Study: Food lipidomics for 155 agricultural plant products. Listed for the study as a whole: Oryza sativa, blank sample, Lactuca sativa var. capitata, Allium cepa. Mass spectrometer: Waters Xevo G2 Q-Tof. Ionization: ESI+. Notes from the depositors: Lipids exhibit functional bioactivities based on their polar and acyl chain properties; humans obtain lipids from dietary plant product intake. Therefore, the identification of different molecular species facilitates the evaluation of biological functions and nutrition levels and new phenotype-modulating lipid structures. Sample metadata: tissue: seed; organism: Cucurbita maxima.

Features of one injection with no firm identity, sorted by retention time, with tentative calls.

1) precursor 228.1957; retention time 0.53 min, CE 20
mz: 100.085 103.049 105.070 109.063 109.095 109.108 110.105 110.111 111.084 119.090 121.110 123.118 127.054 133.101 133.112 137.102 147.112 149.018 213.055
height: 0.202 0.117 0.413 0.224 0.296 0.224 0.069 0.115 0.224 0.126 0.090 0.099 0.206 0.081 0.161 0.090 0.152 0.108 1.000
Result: Ion formula probably C13H26NO2+. Much of the strong signal is not assigned to this ion.

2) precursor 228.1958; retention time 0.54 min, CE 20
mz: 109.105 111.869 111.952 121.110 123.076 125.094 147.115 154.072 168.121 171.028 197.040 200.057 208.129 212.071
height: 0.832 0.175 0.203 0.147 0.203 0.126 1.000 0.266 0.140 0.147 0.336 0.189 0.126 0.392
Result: Ion formula probably C13H26NO2+. Much of the strong signal is not assigned to this ion.

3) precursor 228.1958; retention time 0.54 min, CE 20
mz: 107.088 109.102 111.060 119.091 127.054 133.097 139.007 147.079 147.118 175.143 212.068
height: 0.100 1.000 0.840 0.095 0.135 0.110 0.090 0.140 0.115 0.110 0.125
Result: Ion formula probably C13H26NO2+. Much of the strong signal is not assigned to this ion.

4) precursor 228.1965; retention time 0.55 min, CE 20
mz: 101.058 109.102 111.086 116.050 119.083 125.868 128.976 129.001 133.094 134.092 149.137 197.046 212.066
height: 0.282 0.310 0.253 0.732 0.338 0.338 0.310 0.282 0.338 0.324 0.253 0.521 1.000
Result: Ion formula probably C13H26NO2+. A better scan would help confirm this. Much of the strong signal is not assigned to this ion.

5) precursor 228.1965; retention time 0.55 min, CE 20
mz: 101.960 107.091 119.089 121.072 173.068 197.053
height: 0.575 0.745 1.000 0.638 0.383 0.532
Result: Ion formula probably C13H26NO2+. A better scan would help confirm this. Much of the strong signal is not assigned to this ion.

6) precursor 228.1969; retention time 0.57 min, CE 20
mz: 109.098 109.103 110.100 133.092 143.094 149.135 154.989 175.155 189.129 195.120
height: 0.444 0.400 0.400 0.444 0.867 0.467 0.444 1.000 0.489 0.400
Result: Ion formula probably C13H26NO2+. A better scan would help confirm this. Much of the strong signal is not assigned to this ion.

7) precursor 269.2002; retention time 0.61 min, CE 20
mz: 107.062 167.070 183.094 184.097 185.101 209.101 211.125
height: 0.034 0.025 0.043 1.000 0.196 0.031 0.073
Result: Composition C18H25N2+; not identified further. A better scan would help confirm this. Much of the strong signal is not assigned to this ion.

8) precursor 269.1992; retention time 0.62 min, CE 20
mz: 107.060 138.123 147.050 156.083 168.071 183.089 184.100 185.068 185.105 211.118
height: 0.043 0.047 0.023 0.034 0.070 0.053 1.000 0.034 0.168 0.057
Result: 6PPD, CC(C)CC(C)Nc1ccc(Nc2ccccc2)cc1; C18H24N2, [M+H]+. No standard was run. A better scan would help confirm this. Confidence 0.93.
Annotated peaks: m/z 107.060 C6H7N2+ | m/z 184.100 C12H12N2+•
Ranked candidates for C18H24N2 [M+H]+: 6PPD, CC(C)CC(C)Nc1ccc(Nc2ccccc2)cc1: 0.93 | other: 0.07

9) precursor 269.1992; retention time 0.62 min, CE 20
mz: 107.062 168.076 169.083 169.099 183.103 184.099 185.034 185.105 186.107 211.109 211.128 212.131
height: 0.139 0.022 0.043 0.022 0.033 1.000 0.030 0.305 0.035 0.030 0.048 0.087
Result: 6PPD, CC(C)CC(C)Nc1ccc(Nc2ccccc2)cc1; C18H24N2, [M+H]+. No standard was run. Likely class: Organonitrogen compounds. A better scan would help confirm this. Confidence 0.93.
Annotated peaks: m/z 107.062 C6H7N2+ | m/z 184.099 C12H12N2+•
Ranked candidates for C18H24N2 [M+H]+: 6PPD, CC(C)CC(C)Nc1ccc(Nc2ccccc2)cc1: 0.93 | other: 0.07

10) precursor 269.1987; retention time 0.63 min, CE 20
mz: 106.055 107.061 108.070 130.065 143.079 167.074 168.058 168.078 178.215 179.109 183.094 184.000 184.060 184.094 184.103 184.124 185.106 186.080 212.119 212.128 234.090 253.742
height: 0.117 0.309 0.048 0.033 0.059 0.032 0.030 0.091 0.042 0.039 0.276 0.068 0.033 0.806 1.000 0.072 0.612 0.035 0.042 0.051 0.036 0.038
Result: Composition C18H25N2+; not identified further. Much of the strong signal is not assigned to this ion.

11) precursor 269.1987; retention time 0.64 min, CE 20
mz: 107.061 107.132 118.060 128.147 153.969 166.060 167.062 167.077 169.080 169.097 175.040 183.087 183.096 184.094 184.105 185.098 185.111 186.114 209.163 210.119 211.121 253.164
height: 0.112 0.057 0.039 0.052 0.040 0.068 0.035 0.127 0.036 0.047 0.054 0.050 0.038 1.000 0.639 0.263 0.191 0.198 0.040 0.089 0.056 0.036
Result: Composition C18H25N2+; not identified further. A better scan would help confirm this. Much of the strong signal is not assigned to this ion.

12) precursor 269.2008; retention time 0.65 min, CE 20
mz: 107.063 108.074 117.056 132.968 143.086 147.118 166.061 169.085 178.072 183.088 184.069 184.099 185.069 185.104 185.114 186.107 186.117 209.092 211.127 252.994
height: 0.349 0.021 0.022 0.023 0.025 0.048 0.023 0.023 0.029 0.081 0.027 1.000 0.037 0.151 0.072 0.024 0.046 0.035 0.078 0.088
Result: 6PPD, CC(C)CC(C)Nc1ccc(Nc2ccccc2)cc1; C18H24N2, [M+H]+. No standard was run. A better scan would help confirm this. Confidence 0.93.
Annotated peaks: m/z 147.118 C11H15+ | m/z 184.099 C12H12N2+•
Ranked candidates for C18H24N2 [M+H]+: 6PPD, CC(C)CC(C)Nc1ccc(Nc2ccccc2)cc1: 0.93 | other: 0.07

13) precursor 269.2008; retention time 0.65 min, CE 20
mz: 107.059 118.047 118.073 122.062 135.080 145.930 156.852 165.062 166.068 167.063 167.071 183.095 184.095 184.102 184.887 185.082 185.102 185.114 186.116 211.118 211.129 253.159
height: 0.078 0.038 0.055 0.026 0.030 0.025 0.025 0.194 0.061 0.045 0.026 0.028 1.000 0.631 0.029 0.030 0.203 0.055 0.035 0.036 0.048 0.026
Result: Composition C18H25N2+; not identified further. A better scan would help confirm this. Much of the strong signal is not assigned to this ion.

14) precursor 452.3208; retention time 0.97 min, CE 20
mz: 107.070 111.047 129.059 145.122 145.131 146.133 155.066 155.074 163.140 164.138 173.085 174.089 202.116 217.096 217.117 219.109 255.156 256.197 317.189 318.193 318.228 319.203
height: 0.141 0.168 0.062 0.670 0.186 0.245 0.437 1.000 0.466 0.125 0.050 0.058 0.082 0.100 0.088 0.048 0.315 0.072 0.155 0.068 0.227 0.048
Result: Ion formula probably C22H46NO8+. A better scan would help confirm this. Confidence 0.88.
Annotated peaks: m/z 107.070 C4H11O3+ | m/z 145.122 C8H17O2+ | m/z 155.074 C11H9N+• | m/z 318.228 C16H32NO5+

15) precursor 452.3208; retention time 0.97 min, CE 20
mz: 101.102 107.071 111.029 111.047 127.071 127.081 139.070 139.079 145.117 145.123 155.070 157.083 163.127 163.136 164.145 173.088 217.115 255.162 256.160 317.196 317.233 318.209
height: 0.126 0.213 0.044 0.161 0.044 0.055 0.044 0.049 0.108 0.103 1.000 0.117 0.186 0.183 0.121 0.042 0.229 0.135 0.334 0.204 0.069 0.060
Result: Tentatively Bis[2-(2-butoxyethoxy)ethyl] hexandioate, CCCCOCCOCCOC(=O)CCCCC(=O)OCCOCCOCCCC or a related isomer (C22H42O8, [M+NH4]+). Confidence 0.64.
Annotated peaks: m/z 107.071 C4H11O3+ | m/z 111.029 C2H7O5+ | m/z 145.123 C8H17O2+ | m/z 155.070 C8H11O3+ | m/z 163.136 C11H17N+• | m/z 164.145 C11H18N+ | m/z 317.233 C17H33O5+
Ranked candidates for C22H42O8 [M+NH4]+: Bis[2-(2-butoxyethoxy)ethyl] hexandioate, CCCCOCCOCCOC(=O)CCCCC(=O)OCCOCCOCCCC: 0.45 | CCCCCCCCCCCC(=O)OCC(O)C1OCC(OCCO)C1OCCO: 0.23 | other: 0.32
